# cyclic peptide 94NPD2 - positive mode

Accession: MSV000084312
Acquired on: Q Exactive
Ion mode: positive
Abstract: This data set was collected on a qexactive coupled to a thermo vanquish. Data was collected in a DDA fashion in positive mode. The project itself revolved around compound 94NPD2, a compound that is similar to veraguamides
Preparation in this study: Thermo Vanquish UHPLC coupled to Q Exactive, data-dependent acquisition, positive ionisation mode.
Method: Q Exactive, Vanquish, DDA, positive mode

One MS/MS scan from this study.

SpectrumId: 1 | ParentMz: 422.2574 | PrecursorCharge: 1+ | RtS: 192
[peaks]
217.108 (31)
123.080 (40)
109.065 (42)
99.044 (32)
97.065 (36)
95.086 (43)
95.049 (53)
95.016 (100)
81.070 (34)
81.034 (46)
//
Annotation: Candidate ion formulas, none certain: C20H40NO6S+, score 0.55. Assuming C20H40NO6S+: main product ions: 217.108 C10H17O5+, 123.080 C8H11O+, 109.065 C7H9O+, 99.044 C5H7O2+, 97.065 C6H9O+, 95.086 C7H11+, 95.049 C6H7O+, 95.016 C2H7O2S+, 81.070 C6H9+, 81.034 C5H5O+. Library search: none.
